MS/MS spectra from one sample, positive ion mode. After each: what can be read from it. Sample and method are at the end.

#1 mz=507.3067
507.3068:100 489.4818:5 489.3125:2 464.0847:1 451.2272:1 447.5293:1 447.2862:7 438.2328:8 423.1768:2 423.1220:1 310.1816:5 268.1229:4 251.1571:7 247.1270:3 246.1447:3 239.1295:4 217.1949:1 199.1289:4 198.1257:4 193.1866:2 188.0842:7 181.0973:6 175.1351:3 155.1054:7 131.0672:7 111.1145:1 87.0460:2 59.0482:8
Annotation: Ion formula probably C30H44NaO5+. A better scan would help confirm this. Retention time: 13.2 min.

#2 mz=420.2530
246.1227:9 234.1260:9[C17H16N+ loss of C10H18O3] 227.1059:9[C15H15O2+ loss of C12H19NO] 222.1250:18[C13H18O3+•] 196.1078:17 194.0965:12[C14H12N+] 183.1021:10[C10H15O3+] 182.0946:100[C10H14O3+•] 180.0792:9 170.0957:10[C12H12N+] 170.0639:9 168.0810:20[C12H10N+] 160.1226:14 158.0923:15 144.0784:30 143.0822:11 133.0603:13 131.0834:14 131.0679:13 130.0642:26[C9H8N+] 120.0791:12 107.0850:18[C8H11+] 93.0706:13[C7H9+] 83.0851:14[C6H11+] 83.0478:9 71.0484:14[C4H7O+] 69.0700:16[C5H9+] 57.0703:17[C4H9+]
Annotation: Ion formula probably C27H34NO3+. Retention time: 13.2 min.
Structure candidates, most likely first: Paxillinol, CC(C)(O)C1OC2CCC3(C)C(O)(CCC4Cc5c([nH]c6ccccc56)C43C)C2=CC1O as [M+H-H2O]+, p=0.10 | C=C(C)C1OC2CCC3(C)C(O)(CCC4Cc5c([nH]c6ccccc56)C43C)C2=CC1O as [M+H]+, p=0.05 | not listed, p=0.85

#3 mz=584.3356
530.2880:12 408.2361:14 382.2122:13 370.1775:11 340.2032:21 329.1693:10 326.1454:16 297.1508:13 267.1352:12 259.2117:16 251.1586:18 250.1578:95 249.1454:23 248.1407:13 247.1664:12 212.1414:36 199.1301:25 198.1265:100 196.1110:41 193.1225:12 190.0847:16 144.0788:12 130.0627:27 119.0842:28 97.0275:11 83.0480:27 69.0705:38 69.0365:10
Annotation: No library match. Formula: undetermined. Fragments with one fitting formula: 69.0705 C5H9+. Retention time: 13.2 min.

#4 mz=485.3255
425.3021:2 235.1320:2 209.1150:3 204.1832:2 200.0982:3 198.1270:4 197.0905:2 195.1001:2 182.0939:12[C10H14O3+•] 181.0851:5[C10H13O3+] 177.0877:3 175.0728:2 168.0733:10 167.0696:100[C9H11O3+] 165.0923:4 155.0671:3 151.0757:2 142.0751:3 131.0838:4 129.0671:2 119.0859:4[C9H11+] 114.0267:3 113.0227:82[C5H5O3+] 107.0841:3 95.0850:4[C7H11+] 69.0693:6[C5H9+] 59.0481:4 53.0012:3
Annotation: Likely Nalanthalide, C=C1CCC2C(C)(CCC=C(C)C)C(OC(C)=O)CCC2(C)C1Cc1c(OC)oc(C)c(C)c1=O (C30H44O5, [M+H]+). Likely class: Prenol lipids. Retention time: 13.3 min.
Structure candidates for C30H44O5 [M+H]+, most likely first: Nalanthalide, C=C1CCC2C(C)(CCC=C(C)C)C(OC(C)=O)CCC2(C)C1Cc1c(OC)oc(C)c(C)c1=O, p=0.77 | not listed, p=0.23

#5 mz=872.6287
872.6251:100[C44H90NO15+ precursor] 856.6008:6[C43H86NO15+ loss of CH4] 855.5936:11 837.5864:3 822.4901:3 771.3814:3 762.4894:2 745.4677:3 742.4757:3 707.4995:4 677.9434:2 651.9059:3 651.4139:3 598.2902:2 572.0396:4 485.3770:2 398.2419:3 397.3196:2 354.2250:2 335.2922:8[C22H39O2+] 310.2795:9 309.2769:56[C20H37O2+] 177.1109:7[C8H17O4+] 133.0858:11[C6H13O3+] 109.1006:5[C8H13+] 107.0709:2[C4H11O3+] 89.0589:6[C4H9O2+] 69.0688:4[C5H9+]
Annotation: Ion C44H90NO15+, likely [M+NH4]+ of C44H86O15; structure open. A better scan would help confirm this. Retention time: 13.4 min.
Structure candidates for C44H86O15 [M+NH4]+, most likely first: CCCCCCCCC=CCCCCCCCC(=O)OCCOCCOCCOCCOCCOCCOCCOCCOCCOCCOCCOCCOCCO (in silico), p=0.16 | not listed, p=0.84

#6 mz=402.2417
402.2454:24[C27H32NO2+ precursor] 372.1917:11 362.0391:9 289.1783:15 274.1558:8 246.1235:13 224.1340:17 220.1097:12 208.1146:11 197.1303:13 197.1145:8 196.1114:8[C14H14N+] 185.1306:9 183.0979:24 182.0974:100[C13H12N+] 172.1092:9 167.0726:30[C12H9N+•] 161.0947:11 144.0790:36 130.0644:46[C9H8N+] 123.0793:18[C8H11O+] 121.0638:13[C8H9O+] 119.0846:26[C9H11+] 107.0840:22 95.0843:17 93.0700:35[C7H9+] 69.0687:17 57.0680:12
Annotation: Ion formula probably C27H32NO2+. Another ion of the same compound would help confirm this. Retention time: 13.4 min.

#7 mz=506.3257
437.2519:4 292.2005:4 289.1814:3 284.1354:4 233.1170:4[C14H17O3+] 210.1271:3 199.1313:6 198.1268:34[C14H16N+] 197.0811:5[C10H13O4+] 196.1130:4 195.0961:4 194.0944:8 184.1111:5[C13H14N+] 183.1008:10 182.0957:73[C13H12N+] 177.1256:3 175.1456:4 168.0781:5 167.0711:12[C9H11O3+] 164.1498:3 158.1011:6 147.1156:6 144.0813:6[C10H10N+] 132.0791:4 131.0671:12 130.0639:100 109.1020:6[C8H13+] 69.0699:53[C5H9+]
Annotation: Ion C32H44NO4+, likely [M+H]+ of C32H43NO4; structure open. Retention time: 13.4 min.
Structure candidates for C32H43NO4 [M+H]+, most likely first: CC(C)=CCOC(C)(C)C1OC2CCC3(C)C(CCC4Cc5c([nH]c6ccccc56)C43C)C23OC3C1O, p=0.16 | Fusaindoterpene B, CC(=O)OCC(=O)OC1CCC2(C)C(CCC3Cc4c([nH]c5ccccc45)C32C)C1(C)CCC=C(C)C, p=0.07 | not listed, p=0.77

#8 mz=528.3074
528.3076:100[C32H43NNaO4+ precursor] 484.2792:7[C30H39NNaO3+ loss of C2H4O] 415.2560:6 411.1811:4 402.2468:6 384.2280:7[C25H31NNaO+ loss of C7H12O3] 367.2267:5[C24H31O3+ loss of C8H12NNaO] 359.2202:5 346.1809:6[C23H24NO2+ loss of C9H19NaO2] 344.1924:5 337.1811:4[C22H25O3+ loss of C10H18NNaO] 323.2690:19 280.1644:7 261.2199:8 255.1762:4 239.2373:5[C16H31O+] 238.1527:7 235.1437:9 226.1568:5[C14H21NNa+] 224.1394:8[C14H19NNa+] 213.0309:6 209.1135:5[C10H18NaO3+] 161.0952:10[C11H13O+] 155.0792:12 135.0759:7 133.0638:18[C9H9O+] 119.0853:25[C9H11+] 81.0304:10[C3H6NaO+]
Annotation: Ion formula probably C32H43NNaO4+. Another ion of the same compound would help confirm this. Retention time: 13.4 min.

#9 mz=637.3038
637.3031:100[C33H51O8P2+ precursor] 583.2450:5 582.2444:17 582.1118:1 581.2419:58[C29H43O8P2+ loss of C4H8] 526.1834:2 525.1757:9 407.2950:1 393.0855:6[C15H23O8P2+] 337.0191:1 147.1165:2 86.0961:2 59.0488:3[C3H7O+] 57.0692:2
Annotation: Ion C33H51O8P2+, likely [M+H]+ of C33H50O8P2; structure open. A better scan would help confirm this. Retention time: 13.5 min.
Structure candidates for C33H50O8P2 [M+H]+, most likely first: CC(C)(C)c1ccc(OP2(=O)OCC3(CO2)COP(=O)(Oc2ccc(C(C)(C)C)cc2C(C)(C)C)OC3)c(C(C)(C)C)c1, p=0.35 | not listed, p=0.65

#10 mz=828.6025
828.6014:100[C42H86NO14+ precursor] 814.5821:3 813.5832:10 812.5773:6 811.5751:15[C42H83O14+ loss of NH3] 769.4727:3 768.5568:3 725.5272:2 627.3401:3 619.3394:2 442.3537:5[C25H48NO5+] 425.3447:2 421.2912:2 353.3021:5 353.2173:4[C16H33O8+] 326.3365:3 310.2796:19 309.2779:78[C20H37O2+] 291.2661:3[C20H35O+] 279.2291:3 222.1491:4[C13H20NO2+] 221.1395:3 206.1954:3 177.1106:14 161.1479:3 117.0881:4 95.0836:2 89.0587:15[C4H9O2+]
Annotation: [M+NH4]+ of C42H82O14; a weak lead is CCCCCCCCC=CCCCCCCCC(=O)OCCOCCOCCOCCOCCOCCOCCOCCOCCOCCOCCOCCO or something close to it. A better scan would help confirm this. Retention time: 13.5 min.
Structure candidates for C42H82O14 [M+NH4]+, most likely first: CCCCCCCCC=CCCCCCCCC(=O)OCCOCCOCCOCCOCCOCCOCCOCCOCCOCCOCCOCCO, p=0.63 | not listed, p=0.37

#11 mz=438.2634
303.1896:9 287.1949:15 238.1483:12 220.1118:25[C16H14N+] 209.1221:13 198.1216:12 195.0998:9 194.0971:11[C14H12N+] 183.0991:41 182.0956:91[C13H12N+] 172.0734:14 171.1158:12[C13H15+] 170.0967:13[C12H12N+] 169.0864:10[C9H13O3+] 168.0801:15[C12H10N+] 167.0728:15[C12H9N+•] 144.0774:13 142.0744:9 130.0647:100[C9H8N+] 123.0801:17[C8H11O+] 121.0986:32 111.1166:10[C8H15+] 107.0843:12 93.0677:14 73.0635:12 71.0490:13[C4H7O+] 59.0481:8[C3H7O+] 55.0541:22[C4H7+]
Annotation: Ion formula probably C27H36NO4+. Retention time: 13.5 min.
Structure candidates, most likely first: Paxillinol, CC(C)(O)C1OC2CCC3(C)C(O)(CCC4Cc5c([nH]c6ccccc56)C43C)C2=CC1O as [M+H]+, p=0.11 | CC(C)(O)C1OC2CCC3(C)C(CCC4Cc5c([nH]c6ccccc56)C43C)C23OC3C1O as [M+H]+, p=0.05 | 4a-demethylpaspaline-3,4,4a-triol, CC(C)(O)C1OC2CCC3(C)C(CCC4Cc5c([nH]c6ccccc56)C43C)C2(O)C(O)C1O as [M+H-H2O]+, p=0.05 | not listed, p=0.79

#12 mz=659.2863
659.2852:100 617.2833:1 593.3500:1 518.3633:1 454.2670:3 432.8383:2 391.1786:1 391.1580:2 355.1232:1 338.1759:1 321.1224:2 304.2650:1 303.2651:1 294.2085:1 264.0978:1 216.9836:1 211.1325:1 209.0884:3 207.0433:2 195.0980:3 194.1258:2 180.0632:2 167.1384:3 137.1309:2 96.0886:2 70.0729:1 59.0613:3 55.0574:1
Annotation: Ion formula probably C33H50NaO8P2+. Another ion of the same compound would help confirm this. Retention time: 13.6 min.

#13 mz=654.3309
525.1764:13[C25H35O8P2+ loss of C8H19N] 470.1163:3 469.1122:3 393.0849:14[C15H23O8P2+] 338.0260:11 337.0232:100[C11H15O8P2+] 283.1095:6[C14H20O4P+] 239.0478:9 227.0431:9 197.0961:3 175.0161:6[C6H8O4P+] 163.0147:20[C5H8O4P+] 161.1299:4 151.0149:9[C4H8O4P+] 148.1174:3 147.1155:55 142.0730:12 141.0682:15[C4H14O3P+] 133.1024:8 105.0679:11 91.0541:6[C7H7+] 86.0973:4 84.0500:3 83.0483:60[C5H7O+] 66.0413:4 65.0381:3 57.0702:99[C4H9+] 57.0337:4[C3H5O+]
Annotation: Ion formula probably C33H54NO8P2+. Retention time: 13.6 min.

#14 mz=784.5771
784.5750:71[C40H82NO13+ precursor] 769.5640:3 768.5510:11 767.5499:17[C40H79O13+ loss of NH3] 728.3257:2 728.2571:4 371.2266:2 310.2830:29 309.2773:100[C20H37O2+] 309.1888:4 273.2570:3 239.1456:5 223.1512:4 222.1397:2 184.0700:3 177.1113:7[C8H17O4+] 175.1455:3 133.0873:4 89.0585:14 87.0445:5[C4H7O2+]
Annotation: Ion C40H82NO13+, likely [M+NH4]+ of C40H78O13; structure open. Retention time: 13.7 min.
Structure candidates for C40H78O13 [M+NH4]+, most likely first: CCCCCCCCC=CCCCCCCCC(=O)OCCOCCOCCOCCOCCOCCOCCOCCOCCOCCOCCO (in silico), p=0.20 | not listed, p=0.80

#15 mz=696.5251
659.2861:2 311.2854:2 310.2812:28 309.2782:100[C20H37O2+] 133.0849:9[C6H13O3+] 123.1151:2 89.0592:30[C4H9O2+] 87.0438:2
Annotation: [M+NH4]+ of C36H70O11; a weak lead is CCCCCCCCC=CCCCCCCCC(=O)OCCOCCOCCOCCOCCOCCOCCOCCOCCO or something close to it. Likely class: Fatty Acyls. Retention time: 13.7 min.
Structure candidates for C36H70O11 [M+NH4]+, most likely first: CCCCCCCCC=CCCCCCCCC(=O)OCCOCCOCCOCCOCCOCCOCCOCCOCCO, p=0.65 | not listed, p=0.35

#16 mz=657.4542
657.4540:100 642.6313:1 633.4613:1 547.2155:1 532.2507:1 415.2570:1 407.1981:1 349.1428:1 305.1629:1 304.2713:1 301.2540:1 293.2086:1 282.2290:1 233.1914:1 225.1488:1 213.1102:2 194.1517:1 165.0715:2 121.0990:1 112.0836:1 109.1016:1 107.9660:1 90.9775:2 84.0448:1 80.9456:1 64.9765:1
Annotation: Ion formula probably C34H66NaO10+. Another ion of the same compound would help confirm this. Retention time: 13.7 min.

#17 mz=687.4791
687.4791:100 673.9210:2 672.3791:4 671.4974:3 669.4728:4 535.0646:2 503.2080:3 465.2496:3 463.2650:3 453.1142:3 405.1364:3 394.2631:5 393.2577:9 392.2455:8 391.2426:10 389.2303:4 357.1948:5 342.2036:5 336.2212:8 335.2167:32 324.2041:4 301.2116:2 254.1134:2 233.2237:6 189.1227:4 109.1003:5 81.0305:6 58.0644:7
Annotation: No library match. Formula: undetermined. Fragments with one fitting formula: 109.1003 C8H13+, 58.0644 C3H8N+. Retention time: 13.8 min.

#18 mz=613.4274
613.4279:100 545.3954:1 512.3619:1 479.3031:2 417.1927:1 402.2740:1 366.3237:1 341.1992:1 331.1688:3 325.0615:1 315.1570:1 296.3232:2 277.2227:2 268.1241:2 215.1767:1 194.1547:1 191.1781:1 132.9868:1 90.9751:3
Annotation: The ion is C32H62NaO9+. Another ion of the same compound would help confirm this. Retention time: 13.8 min.

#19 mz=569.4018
569.4003:100[C30H58NaO8+ precursor] 349.1034:1 303.1810:1[C15H27O6+] 298.8886:1 288.1472:1 287.1416:2 265.1378:1 251.1620:2[C13H24NaO3+] 250.1567:1[C15H22O3+•] 183.0983:1[C8H16NaO3+] 142.1226:1 140.0433:1 120.0447:1 97.0654:1[C6H9O+] 91.0526:1 59.0479:1
Annotation: Ion formula probably C30H58NaO8+. Another ion of the same compound would help confirm this. Retention time: 13.9 min.

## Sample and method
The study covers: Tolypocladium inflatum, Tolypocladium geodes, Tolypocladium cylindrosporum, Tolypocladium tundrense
MS platform: 6545 Q-TOF LC/MS
Preparation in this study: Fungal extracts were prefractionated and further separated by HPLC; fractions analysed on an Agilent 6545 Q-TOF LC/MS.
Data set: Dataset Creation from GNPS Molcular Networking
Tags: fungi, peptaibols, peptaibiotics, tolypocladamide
